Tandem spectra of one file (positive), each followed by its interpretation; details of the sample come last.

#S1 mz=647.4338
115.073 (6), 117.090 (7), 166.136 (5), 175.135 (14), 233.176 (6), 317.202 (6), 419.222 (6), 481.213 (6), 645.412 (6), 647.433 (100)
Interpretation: Formula: undetermined. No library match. RT 11.8 min.

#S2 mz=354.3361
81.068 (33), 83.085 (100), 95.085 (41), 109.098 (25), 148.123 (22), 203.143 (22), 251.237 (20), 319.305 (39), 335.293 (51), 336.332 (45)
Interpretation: Best ion formula, uncertain: C22H44NO2+. Much of the strong signal is not assigned to this ion. RT 12.0 min.

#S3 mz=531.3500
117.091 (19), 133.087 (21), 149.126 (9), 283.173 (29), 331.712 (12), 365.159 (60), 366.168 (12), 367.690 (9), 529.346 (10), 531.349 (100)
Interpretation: Small ions: 117.091 C6H13O2+. Formula: undetermined. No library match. RT 11.7 min.

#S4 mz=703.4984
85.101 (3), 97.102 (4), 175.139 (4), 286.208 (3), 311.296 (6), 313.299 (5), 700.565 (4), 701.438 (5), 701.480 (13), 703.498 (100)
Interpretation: Small ions: 85.101 C6H13+. Formula: undetermined. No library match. RT 12.0 min.

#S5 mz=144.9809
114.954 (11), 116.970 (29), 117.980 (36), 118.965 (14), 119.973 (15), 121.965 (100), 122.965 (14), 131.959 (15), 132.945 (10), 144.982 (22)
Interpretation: Reads as inorganic or metal-containing ion. RT 12.7 min.

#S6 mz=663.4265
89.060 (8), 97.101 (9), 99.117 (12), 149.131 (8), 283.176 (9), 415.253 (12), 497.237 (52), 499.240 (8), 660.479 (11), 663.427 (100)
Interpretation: Small ions: 149.131 C11H17+, 97.101 C7H13+, 89.060 C4H9O2+. Often a marker: 89.060 (polyethylene glycol unit); isomers are possible. Formula: undetermined. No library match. RT 11.7 min.

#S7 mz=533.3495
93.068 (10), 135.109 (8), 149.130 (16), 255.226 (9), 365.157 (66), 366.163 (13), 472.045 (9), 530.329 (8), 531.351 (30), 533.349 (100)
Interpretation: Small ions: 93.068 C7H9+. Formula: undetermined. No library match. RT 11.7 min.

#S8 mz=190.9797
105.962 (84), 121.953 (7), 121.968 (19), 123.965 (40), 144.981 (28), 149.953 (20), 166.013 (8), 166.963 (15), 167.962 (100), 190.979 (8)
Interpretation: Reads as inorganic or metal-containing ion. RT 12.8 min.

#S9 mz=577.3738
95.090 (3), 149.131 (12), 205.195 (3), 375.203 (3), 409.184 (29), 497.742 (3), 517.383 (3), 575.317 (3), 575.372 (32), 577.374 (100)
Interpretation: Small ions: 149.131 C11H17+. Formula: undetermined. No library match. RT 11.7 min.

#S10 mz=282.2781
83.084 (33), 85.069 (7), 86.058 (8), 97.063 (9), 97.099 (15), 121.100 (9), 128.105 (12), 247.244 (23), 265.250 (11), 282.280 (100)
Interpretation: Mass differences fit NH3 to 265.250. Small ions: 83.084 C6H11+. Formula: undetermined. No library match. RT 12.0 min.

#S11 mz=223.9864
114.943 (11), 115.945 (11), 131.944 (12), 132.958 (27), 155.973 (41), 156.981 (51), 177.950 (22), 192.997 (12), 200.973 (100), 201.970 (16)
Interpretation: Reads as inorganic or metal-containing ion. RT 12.3 min.

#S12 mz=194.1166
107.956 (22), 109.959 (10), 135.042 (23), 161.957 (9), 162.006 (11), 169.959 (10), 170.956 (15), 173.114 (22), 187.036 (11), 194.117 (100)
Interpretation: Best ion formula, uncertain: C11H16NO2+. A better scan would help confirm this. Much of the strong signal is not assigned to this ion. RT 12.9 min.

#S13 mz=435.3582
91.051 (6), 98.983 (100, H4O4P+), 99.084 (6), 116.996 (25), 137.096 (6, C9H13O+), 202.092 (7), 214.985 (7), 283.261 (30), 284.265 (7), 353.198 (6)
Interpretation: The ion is C24H52O4P+. A better scan would help confirm this. RT 12.0 min.
Chance of each structure for C24H51O4P [M+H]+: Tris(2-ethylhexyl)phosphate, CCCCC(CC)COP(=O)(OCC(CC)CCCC)OCC(CC)CCCC (0.29) | didodecyl hydrogen phosphate, CCCCCCCCCCCCOP(=O)(O)OCCCCCCCCCCCC (0.04) | trioctyl phosphate, CCCCCCCCOP(=O)(OCCCCCCCC)OCCCCCCCC (0.03) | none of these (0.64)

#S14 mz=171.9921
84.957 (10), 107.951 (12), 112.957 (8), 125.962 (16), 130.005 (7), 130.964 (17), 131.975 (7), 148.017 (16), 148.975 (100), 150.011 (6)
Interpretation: Reads as inorganic or metal-containing ion. RT 13.0 min.

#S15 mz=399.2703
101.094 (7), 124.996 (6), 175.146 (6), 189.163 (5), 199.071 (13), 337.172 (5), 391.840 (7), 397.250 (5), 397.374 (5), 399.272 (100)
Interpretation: Formula: undetermined. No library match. RT 11.7 min.

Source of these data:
Organism: Homo sapiens
Acquired on: maXis
Sample: extract: 90% ethanol; material: feces (swab extract); method: RP C18 LC-MS/MS positive, maXis qTOF
Dataset: AMG 500 antibiotics 09222016
MassIVE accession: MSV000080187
